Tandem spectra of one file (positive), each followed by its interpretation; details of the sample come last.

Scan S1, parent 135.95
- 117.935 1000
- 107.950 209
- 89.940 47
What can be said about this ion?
Reads as inorganic or metal-containing ion. (p = 0.80). RT 972 s.

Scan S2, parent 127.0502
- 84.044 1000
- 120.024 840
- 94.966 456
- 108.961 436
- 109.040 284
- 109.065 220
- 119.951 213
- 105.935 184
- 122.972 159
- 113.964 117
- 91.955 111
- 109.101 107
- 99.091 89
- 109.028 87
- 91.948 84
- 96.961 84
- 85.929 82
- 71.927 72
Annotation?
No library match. No confident formula. RT 977 s.

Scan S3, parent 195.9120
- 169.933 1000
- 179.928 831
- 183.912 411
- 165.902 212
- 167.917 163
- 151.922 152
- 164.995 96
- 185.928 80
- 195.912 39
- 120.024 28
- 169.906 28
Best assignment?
Reads as inorganic or metal-containing ion. (p = 0.80). RT 984 s.

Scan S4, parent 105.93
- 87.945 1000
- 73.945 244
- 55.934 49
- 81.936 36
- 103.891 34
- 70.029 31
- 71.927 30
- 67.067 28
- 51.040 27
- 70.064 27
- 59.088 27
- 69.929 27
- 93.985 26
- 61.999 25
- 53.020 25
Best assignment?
Reads as inorganic or metal-containing ion. (p = 0.80). RT 992 s.

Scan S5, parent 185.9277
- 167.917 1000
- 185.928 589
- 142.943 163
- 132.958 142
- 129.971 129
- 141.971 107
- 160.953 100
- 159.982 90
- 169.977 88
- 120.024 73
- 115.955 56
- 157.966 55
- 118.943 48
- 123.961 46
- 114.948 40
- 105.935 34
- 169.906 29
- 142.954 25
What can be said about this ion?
Reads as inorganic or metal-containing ion. (p = 0.80). RT 994 s.

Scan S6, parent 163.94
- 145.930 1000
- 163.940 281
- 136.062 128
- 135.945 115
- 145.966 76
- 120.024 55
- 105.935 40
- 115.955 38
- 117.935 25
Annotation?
Reads as inorganic or metal-containing ion. (p = 0.80). RT 998 s.

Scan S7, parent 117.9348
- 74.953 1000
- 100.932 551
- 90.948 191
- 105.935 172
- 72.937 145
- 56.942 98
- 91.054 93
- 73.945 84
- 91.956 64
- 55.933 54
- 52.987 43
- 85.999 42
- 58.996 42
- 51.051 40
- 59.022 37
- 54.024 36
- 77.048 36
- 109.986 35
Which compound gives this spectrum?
Reads as inorganic or metal-containing ion. (p = 0.80). RT 1003 s.

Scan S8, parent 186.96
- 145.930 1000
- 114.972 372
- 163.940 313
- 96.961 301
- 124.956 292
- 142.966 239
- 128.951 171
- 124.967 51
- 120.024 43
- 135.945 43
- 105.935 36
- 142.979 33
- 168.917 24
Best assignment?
Reads as inorganic or metal-containing ion. (p = 0.80). RT 1003 s.

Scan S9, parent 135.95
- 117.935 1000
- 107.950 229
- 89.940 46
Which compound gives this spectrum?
Reads as inorganic or metal-containing ion. (p = 0.80). RT 1006 s.

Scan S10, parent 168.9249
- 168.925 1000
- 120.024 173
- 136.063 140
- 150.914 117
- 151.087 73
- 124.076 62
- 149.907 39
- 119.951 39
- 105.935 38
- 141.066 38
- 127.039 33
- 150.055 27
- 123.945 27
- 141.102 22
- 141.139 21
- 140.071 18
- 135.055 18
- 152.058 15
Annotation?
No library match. No confident formula. RT 1015 s.

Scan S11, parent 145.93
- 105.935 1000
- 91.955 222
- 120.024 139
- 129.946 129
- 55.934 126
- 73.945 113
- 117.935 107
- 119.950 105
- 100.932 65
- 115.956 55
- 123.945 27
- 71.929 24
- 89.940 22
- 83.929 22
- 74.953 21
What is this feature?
Reads as inorganic or metal-containing ion. (p = 0.80). RT 1017 s.

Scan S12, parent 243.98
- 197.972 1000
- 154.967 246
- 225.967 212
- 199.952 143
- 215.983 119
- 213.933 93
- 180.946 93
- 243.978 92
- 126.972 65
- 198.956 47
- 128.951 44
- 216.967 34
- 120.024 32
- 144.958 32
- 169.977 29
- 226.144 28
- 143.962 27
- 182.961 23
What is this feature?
Reads as inorganic or metal-containing ion. (p = 0.80). RT 1022 s.

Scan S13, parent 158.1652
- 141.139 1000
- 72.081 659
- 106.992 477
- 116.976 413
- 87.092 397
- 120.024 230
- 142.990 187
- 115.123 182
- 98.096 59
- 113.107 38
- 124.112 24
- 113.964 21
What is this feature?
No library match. No confident formula. RT 1041 s.

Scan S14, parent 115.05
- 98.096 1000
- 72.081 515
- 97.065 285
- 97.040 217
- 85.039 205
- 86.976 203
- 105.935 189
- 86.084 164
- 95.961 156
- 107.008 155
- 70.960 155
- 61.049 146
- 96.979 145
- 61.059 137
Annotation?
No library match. No confident formula. RT 1042 s.

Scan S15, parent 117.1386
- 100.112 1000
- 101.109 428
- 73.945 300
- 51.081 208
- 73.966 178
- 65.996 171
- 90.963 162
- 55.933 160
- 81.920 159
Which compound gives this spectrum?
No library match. No confident formula. RT 1046 s.

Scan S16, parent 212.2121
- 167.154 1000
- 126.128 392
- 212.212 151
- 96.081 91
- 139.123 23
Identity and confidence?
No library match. No confident formula. RT 1053 s.

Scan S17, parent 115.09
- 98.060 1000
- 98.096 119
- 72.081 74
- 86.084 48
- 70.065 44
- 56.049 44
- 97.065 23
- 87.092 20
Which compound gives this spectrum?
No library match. No confident formula. RT 1063 s.

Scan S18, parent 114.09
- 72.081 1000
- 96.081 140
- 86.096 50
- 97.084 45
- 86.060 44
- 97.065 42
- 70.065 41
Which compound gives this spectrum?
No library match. No confident formula. RT 1070 s.

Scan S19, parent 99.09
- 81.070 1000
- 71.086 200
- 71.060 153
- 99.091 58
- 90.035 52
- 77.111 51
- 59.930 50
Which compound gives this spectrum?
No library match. No confident formula. RT 1073 s.

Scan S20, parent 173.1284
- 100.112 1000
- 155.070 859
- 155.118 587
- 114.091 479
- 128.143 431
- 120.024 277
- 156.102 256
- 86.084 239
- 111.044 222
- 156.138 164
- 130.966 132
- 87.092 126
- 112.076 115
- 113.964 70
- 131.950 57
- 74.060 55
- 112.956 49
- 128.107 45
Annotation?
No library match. No confident formula. RT 1076 s.

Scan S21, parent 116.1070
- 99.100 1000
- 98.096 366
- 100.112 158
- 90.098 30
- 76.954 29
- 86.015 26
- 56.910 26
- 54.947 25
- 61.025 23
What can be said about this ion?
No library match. No confident formula. RT 1078 s.

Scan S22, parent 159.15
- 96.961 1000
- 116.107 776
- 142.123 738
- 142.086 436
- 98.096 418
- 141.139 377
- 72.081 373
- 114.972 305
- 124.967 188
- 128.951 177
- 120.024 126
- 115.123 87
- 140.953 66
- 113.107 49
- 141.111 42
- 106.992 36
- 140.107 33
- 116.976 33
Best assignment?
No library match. No confident formula. RT 1079 s.

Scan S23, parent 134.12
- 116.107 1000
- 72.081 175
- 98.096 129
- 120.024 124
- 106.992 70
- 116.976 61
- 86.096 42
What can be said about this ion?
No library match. No confident formula. RT 1081 s.

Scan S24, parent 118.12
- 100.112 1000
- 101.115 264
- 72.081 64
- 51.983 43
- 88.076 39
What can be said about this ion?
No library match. No confident formula. RT 1084 s.

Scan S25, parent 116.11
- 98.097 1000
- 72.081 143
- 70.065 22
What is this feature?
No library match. No confident formula. RT 1103 s.

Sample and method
Source given for the study: environmental samples
MS platform: LTQ Orbitrap Velos Pro
Study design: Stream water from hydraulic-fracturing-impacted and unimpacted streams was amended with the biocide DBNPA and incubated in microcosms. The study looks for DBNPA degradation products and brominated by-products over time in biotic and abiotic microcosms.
This injection: setting: West Elk stream; microcosm type: biotic; treatment: DBNPA biocide; health: hydraulic fracturing unimpacted; material: stream water; time: day 14
Data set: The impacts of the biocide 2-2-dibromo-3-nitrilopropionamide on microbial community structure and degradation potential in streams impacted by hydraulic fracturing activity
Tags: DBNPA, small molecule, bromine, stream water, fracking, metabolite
